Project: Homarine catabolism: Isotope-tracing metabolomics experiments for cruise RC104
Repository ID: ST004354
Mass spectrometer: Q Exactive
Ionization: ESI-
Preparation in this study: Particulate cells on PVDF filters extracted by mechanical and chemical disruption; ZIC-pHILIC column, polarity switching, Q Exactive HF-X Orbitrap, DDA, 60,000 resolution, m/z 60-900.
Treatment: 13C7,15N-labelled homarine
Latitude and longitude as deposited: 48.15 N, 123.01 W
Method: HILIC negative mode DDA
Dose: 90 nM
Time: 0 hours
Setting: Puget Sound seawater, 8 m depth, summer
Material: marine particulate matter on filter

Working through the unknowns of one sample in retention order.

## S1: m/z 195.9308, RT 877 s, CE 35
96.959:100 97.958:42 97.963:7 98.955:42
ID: Likely inorganic or metal-containing ion. Estimated probability 0.80. The spectrum may be mixed.

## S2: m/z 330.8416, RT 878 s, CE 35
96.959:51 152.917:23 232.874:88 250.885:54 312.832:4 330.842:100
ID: Likely inorganic or metal-containing ion. Estimated probability 0.80.

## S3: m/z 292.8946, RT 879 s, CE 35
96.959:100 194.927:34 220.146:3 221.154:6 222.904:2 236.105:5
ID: Likely inorganic or metal-containing ion. Estimated probability 0.80.

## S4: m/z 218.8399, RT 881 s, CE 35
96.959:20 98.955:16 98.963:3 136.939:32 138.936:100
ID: Likely inorganic or metal-containing ion. Estimated probability 0.80.

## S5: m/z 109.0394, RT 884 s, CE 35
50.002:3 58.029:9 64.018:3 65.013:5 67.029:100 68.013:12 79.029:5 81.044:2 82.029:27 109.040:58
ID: Losses from the precursor: HCN to 82.029, C2H2O to 67.029.

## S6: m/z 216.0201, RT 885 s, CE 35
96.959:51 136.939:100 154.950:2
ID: Likely inorganic or metal-containing ion. Estimated probability 0.80.

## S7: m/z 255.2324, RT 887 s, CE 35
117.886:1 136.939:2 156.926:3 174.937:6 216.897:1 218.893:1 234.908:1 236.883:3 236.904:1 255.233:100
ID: Likely formula C16H32O2 ([M-H]-, ion C16H31O2-).

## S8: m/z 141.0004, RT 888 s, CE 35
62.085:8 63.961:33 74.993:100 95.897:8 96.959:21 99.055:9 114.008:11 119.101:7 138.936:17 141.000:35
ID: Likely inorganic or metal-containing ion. Estimated probability 0.80.

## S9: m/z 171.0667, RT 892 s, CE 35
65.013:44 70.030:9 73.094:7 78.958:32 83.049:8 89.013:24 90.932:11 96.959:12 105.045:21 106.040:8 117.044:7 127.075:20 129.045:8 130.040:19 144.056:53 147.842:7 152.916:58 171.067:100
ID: Losses from the precursor: HCN to 144.056.

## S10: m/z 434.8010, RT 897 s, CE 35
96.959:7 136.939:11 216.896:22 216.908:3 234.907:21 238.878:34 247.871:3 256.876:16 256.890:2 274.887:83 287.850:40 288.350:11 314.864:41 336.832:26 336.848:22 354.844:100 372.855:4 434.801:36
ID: Likely inorganic or metal-containing ion. Estimated probability 0.80.

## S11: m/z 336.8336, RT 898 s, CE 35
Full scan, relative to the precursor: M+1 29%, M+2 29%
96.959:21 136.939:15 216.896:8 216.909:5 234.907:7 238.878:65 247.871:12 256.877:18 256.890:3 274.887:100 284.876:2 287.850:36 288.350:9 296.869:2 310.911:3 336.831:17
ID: Likely inorganic or metal-containing ion. Estimated probability 0.80.

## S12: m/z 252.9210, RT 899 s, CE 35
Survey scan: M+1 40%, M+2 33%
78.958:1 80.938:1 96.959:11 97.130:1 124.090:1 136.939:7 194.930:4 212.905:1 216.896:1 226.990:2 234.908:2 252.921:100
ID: Likely inorganic or metal-containing ion. Estimated probability 0.80.

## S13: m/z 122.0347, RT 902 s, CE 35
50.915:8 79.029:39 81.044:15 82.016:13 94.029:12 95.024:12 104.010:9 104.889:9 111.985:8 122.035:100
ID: Losses from the precursor: HCN to 95.024, HNCO to 79.029.

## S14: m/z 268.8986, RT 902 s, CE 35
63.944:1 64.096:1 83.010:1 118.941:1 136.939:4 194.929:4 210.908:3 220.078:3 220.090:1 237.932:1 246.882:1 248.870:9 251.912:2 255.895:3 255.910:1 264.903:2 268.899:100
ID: Likely inorganic or metal-containing ion. Estimated probability 0.80.

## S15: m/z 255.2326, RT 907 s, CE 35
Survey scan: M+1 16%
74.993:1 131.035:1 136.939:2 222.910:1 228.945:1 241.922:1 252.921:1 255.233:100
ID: Ion formula probably C16H31O2-.
